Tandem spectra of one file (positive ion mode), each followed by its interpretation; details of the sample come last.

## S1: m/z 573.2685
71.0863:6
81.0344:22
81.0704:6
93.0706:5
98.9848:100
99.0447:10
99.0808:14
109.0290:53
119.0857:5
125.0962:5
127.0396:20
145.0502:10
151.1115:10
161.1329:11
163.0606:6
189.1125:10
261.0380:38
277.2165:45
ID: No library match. Candidate ion formulas, none certain: C24H46O13P+ (97% of fragment height). By mass alone: 161.1329 C12H17+, 127.0396 C6H7O3+, 109.0290 C6H5O2+, 99.0447 C5H7O2+, 81.0704 C6H9+, 81.0344 C5H5O+, 71.0863 C5H11+. RT 17.6 min.

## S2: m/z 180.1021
77.0026:6
83.0863:8 (C6H11+ loss of C4H3NO2)
89.0604:11
90.8954:7
95.0859:8 (C7H11+ loss of C3H3NO2)
101.0963:9
107.0709:7
116.0158:7
134.0609:10 (C8H8NO+ loss of C2H6O)
152.1070:11 (C9H14NO+ loss of CO)
163.1335:12
180.1023:100 (C10H14NO2+ precursor)
ID: C10H14NO2+; most likely C10H13NO2 as [M+H]+. No structure assigned. RT 17.6 min.
Structure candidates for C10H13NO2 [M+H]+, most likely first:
fusaric acid, CCCCc1ccc(C(=O)O)nc1 30%
ethyl 6-imino-5-methylcyclohexa-2,4-diene-1-carboxylate, CCOC(=O)C1C=CC=C(C)C1=N 9%
Ethyl 2-(methylamino)benzoate, CCOC(=O)c1ccccc1NC 8%
ethyl 2-(4-methyl-3-pyridinyl)acetate, CCOC(=O)Cc1cnccc1C 6%
not listed 47%

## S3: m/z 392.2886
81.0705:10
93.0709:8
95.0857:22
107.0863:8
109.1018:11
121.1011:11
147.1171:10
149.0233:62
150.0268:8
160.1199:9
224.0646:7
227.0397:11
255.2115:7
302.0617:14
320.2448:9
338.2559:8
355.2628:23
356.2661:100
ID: C24H39O4+; most likely C24H38O4 as [M+H]+. No structure assigned. The selected precursor is its M+1 isotope peak. RT 17.6 min.

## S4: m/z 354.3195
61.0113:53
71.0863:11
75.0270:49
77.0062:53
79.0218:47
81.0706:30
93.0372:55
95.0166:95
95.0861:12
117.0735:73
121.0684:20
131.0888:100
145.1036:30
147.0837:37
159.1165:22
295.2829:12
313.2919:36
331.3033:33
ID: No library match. No confident formula. By mass alone: 95.0861 C7H11+, 81.0706 C6H9+, 71.0863 C5H11+. RT 17.7 min.

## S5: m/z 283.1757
57.0708:36 (C4H9+)
67.0550:26 (C5H7+)
69.0706:52 (C5H9+)
71.0863:34 (C5H11+)
81.0706:63 (C6H9+)
83.0862:52 (C6H11+)
85.1017:23 (C6H13+)
89.0603:100 (C4H9O2+)
95.0861:93 (C7H11+)
97.1018:40 (C7H13+)
101.0605:24 (C5H9O2+)
109.1017:61 (C8H13+)
121.1015:31 (C9H13+)
123.1169:25 (C9H15+)
133.0862:48 (C6H13O3+)
135.1172:38 (C10H15+)
149.1323:21 (C11H17+)
265.2534:23
ID: C12H27O7+; most likely C12H26O7 as [M+H]+. No structure assigned. RT 17.7 min.
Structure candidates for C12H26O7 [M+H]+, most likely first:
Hexaethylene glycol, OCCOCCOCCOCCOCCOCCO 29%
not listed 71%

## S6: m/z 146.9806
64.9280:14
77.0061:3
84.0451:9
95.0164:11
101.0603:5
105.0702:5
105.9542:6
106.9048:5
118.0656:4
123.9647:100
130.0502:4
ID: Likely inorganic or metal-containing ion. RT 17.7 min.

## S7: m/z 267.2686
55.0551:11 (C4H7+)
57.0710:14 (C4H9+)
67.0550:26 (C5H7+)
69.0706:29 (C5H9+)
71.0501:8 (C4H7O+)
81.0706:56 (C6H9+)
83.0862:42 (C6H11+)
85.0657:16 (C5H9O+)
95.0862:100 (C7H11+)
97.1017:34 (C7H13+)
98.9849:16
107.0864:15 (C8H11+)
109.1016:72 (C8H13+)
121.1017:30 (C9H13+)
123.1171:26 (C9H15+)
135.1170:39 (C10H15+)
231.2114:15
249.2223:12
ID: Tentatively the lipid FOH 18:2 (C18H34O, [M+H]+). RT 17.7 min.

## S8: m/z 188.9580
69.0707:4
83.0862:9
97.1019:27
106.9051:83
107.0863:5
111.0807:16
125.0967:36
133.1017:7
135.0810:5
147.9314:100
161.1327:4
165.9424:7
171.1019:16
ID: Likely inorganic or metal-containing ion. RT 17.7 min.

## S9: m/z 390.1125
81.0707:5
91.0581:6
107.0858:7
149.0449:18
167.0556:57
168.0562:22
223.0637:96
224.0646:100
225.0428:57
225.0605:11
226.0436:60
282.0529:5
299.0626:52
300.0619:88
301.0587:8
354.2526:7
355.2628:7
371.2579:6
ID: Likely siloxane background ion. RT 17.7 min.

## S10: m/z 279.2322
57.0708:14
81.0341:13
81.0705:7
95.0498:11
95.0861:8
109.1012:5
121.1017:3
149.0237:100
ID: Ion formula C18H31O2+; adduct and structure open. This scan alone may not settle the call. Much of the strong signal is not assigned to this ion. RT 17.7 min.

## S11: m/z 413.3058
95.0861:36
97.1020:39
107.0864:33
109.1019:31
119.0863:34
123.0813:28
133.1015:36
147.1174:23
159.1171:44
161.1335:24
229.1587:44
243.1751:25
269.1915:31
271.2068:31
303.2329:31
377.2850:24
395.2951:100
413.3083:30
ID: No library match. No confident formula. Neutral losses: H2O to 395.2951, 2 H2O to 377.2850. By mass alone: 161.1335 C12H17+, 159.1171 C12H15+, 147.1174 C11H15+, 133.1015 C10H13+, 123.0813 C8H11O+, 119.0863 C9H11+, 109.1019 C8H13+, 107.0864 C8H11+, 97.1020 C7H13+, 95.0861 C7H11+. RT 17.7 min.

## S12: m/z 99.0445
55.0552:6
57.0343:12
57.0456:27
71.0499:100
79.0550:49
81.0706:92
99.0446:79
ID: Tentative composition C5H7O2+. This scan alone may not settle the call. RT 17.7 min.

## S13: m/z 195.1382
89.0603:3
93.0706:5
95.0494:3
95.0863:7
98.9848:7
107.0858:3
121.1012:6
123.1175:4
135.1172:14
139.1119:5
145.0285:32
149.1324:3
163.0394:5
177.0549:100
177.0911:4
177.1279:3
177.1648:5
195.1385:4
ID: C12H19O2+; most likely C12H18O2 as [M+H]+. No structure assigned. Much of the strong signal is not assigned to this ion. RT 17.7 min.

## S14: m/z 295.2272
67.0550:26 (C5H7+)
69.0708:34 (C5H9+)
71.0863:23 (C5H11+)
81.0707:63 (C6H9+)
93.0707:42 (C7H9+)
95.0497:31 (C6H7O+)
95.0860:60 (C7H11+)
97.1016:27 (C7H13+)
99.0811:30 (C6H11O+)
107.0860:40 (C8H11+)
109.1016:43 (C8H13+)
121.1017:30 (C9H13+)
125.0965:21 (C8H13O+)
133.1017:31 (C10H13+)
135.1172:37 (C10H15+)
149.1330:24 (C11H17+)
151.1119:73 (C10H15O+)
277.2173:100 (C18H29O2+ loss of H2O)
ID: C18H31O3+; most likely C18H30O3 as [M+H]+. No structure assigned. RT 17.7 min.

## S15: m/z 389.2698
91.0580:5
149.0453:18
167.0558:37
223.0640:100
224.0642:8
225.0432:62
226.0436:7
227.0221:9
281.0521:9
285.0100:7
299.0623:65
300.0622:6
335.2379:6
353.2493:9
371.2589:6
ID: Likely siloxane background ion. RT 17.7 min.

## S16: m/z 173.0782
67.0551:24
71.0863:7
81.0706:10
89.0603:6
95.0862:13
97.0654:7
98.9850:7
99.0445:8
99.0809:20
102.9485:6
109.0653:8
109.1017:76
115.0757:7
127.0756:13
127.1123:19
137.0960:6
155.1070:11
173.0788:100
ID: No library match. No confident formula. By mass alone: 89.0603 C4H9O2+, 71.0863 C5H11+. RT 17.8 min.

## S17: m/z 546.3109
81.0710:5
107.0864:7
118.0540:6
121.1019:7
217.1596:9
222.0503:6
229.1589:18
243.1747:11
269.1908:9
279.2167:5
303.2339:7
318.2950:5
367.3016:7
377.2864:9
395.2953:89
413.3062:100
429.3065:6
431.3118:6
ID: Tentative composition C27H48NO8S+. This scan alone may not settle the call. RT 17.8 min.

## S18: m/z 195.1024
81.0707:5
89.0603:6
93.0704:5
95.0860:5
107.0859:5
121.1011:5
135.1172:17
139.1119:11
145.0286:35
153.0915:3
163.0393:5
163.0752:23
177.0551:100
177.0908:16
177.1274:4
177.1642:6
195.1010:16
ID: Probably not a sample metabolite as such: calcium adduct ion, CaC5H19N2O3+. RT 17.8 min.

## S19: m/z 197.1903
57.0708:100 (C4H9+)
67.0551:13 (C5H7+)
71.0500:11 (C4H7O+)
71.0863:8 (C5H11+)
81.0706:24 (C6H9+)
83.0863:11 (C6H11+)
95.0862:80 (C7H11+)
99.0811:12 (C6H11O+ loss of C7H14)
109.0651:8
109.1016:31 (C8H13+ loss of C5H12O)
123.0806:46
137.0595:10
137.0959:34
139.0760:13
141.0910:62
151.1118:13
179.0340:10
179.1068:10
ID: C13H25O+; most likely C13H24O as [M+H]+. No structure assigned. RT 17.8 min.

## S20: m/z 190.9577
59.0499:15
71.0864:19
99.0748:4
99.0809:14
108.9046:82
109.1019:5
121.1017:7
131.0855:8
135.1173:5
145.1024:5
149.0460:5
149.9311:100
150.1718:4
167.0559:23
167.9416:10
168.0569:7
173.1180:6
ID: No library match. No confident formula. RT 17.8 min.

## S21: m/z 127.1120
55.0552:5 (C4H7+ loss of C4H8O)
57.0344:11 (C3H5O+ loss of C5H10)
57.0710:17 (C4H9+ loss of C4H6O)
61.0236:4
67.0550:31 (C5H7+ loss of C3H8O)
69.0707:25 (C5H9+ loss of C3H6O)
71.0499:12 (C4H7O+ loss of C4H8)
79.0548:12 (C6H7+ loss of C2H8O)
81.0342:10
81.0706:80 (C6H9+ loss of C2H6O)
83.0500:7 (C5H7O+ loss of C3H8)
85.0655:25 (C5H9O+ loss of C3H6)
92.0213:4
97.0881:5
99.0442:6
109.0651:36
109.1016:100 (C8H13+ loss of H2O)
ID: C8H15O+; most likely C8H14O as [M+H]+. No structure assigned. RT 17.9 min.

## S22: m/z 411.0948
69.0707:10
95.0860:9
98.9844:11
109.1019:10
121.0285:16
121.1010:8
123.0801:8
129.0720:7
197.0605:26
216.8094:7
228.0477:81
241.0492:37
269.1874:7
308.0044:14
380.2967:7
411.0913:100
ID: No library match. No confident formula. By mass alone: 121.1010 C9H13+, 109.1019 C8H13+, 95.0860 C7H11+, 69.0707 C5H9+. RT 17.9 min.

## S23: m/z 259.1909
55.0555:3
57.0709:19 (C4H9+)
83.0501:3
101.0603:47 (C5H9O2+)
111.0446:78 (C6H7O2+)
129.0550:100 (C6H9O3+)
147.0657:26 (C6H11O4+)
185.1180:10 (C10H17O3+ loss of C4H10O)
ID: Likely Mono(2-ethylhexyl) adipate, CCCCC(CC)COC(=O)CCCCC(=O)O or a close isomer (C14H26O4, [M+H]+). RT 17.9 min.
Structure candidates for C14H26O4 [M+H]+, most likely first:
Mono(2-ethylhexyl) adipate, CCCCC(CC)COC(=O)CCCCC(=O)O 40%
Diisobutyl adipate, CC(C)COC(=O)CCCCC(=O)OCC(C)C 4%
not listed 56%

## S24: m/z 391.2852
81.0705:7 (C6H9+)
149.0238:42 (C8H5O3+)
149.0450:7
159.1171:13 (C12H15+)
161.1324:7 (C12H17+)
167.0558:10
169.0528:8
213.1640:8 (C16H21+)
223.0639:19
224.0646:10
225.0425:7
225.0620:27
227.0400:20
273.1848:7 (C18H25O2+)
301.0604:26
337.2544:16 (C24H33O+ loss of 3 H2O)
355.2635:100 (C24H35O2+ loss of 2 H2O)
373.2753:18 (C24H37O3+ loss of H2O)
ID: Ion formula C24H39O4+; adduct and structure open. This scan alone may not settle the call. RT 17.9 min.

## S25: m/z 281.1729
57.0707:33 (C4H9+)
69.0708:25 (C5H9+)
71.0863:44 (C5H11+)
81.0706:62 (C6H9+)
83.0863:28 (C6H11+)
85.0291:34 (C4H5O2+)
85.1018:34 (C6H13+)
95.0862:74 (C7H11+)
97.1018:35 (C7H13+)
99.0447:11 (C5H7O2+)
107.0859:10 (C8H11+)
109.1019:47 (C8H13+)
113.0597:11 (C6H9O2+)
121.1018:13 (C9H13+)
123.1170:23 (C9H15+)
135.1176:13 (C10H15+)
183.1749:10 (C12H23O+ loss of C2H3NaO3)
281.1732:100 (C14H26NaO4+ precursor)
ID: Likely Mono(2-ethylhexyl) adipate, CCCCC(CC)COC(=O)CCCCC(=O)O or a close isomer (C14H26O4, [M+Na]+). This ion alone may not settle the call. RT 17.9 min.

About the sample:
Sample origin: Mus musculus
MS platform: Q-Exactive
Study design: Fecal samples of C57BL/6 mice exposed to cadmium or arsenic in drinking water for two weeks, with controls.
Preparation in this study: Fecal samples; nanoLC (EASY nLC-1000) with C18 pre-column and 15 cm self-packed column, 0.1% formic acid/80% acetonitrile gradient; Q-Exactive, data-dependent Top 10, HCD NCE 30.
Medium: drinking water
Strain: C57BL/6
Material: feces
Time: 2 weeks exposure
Method: nanoLC Q-Exactive positive DDA
Project: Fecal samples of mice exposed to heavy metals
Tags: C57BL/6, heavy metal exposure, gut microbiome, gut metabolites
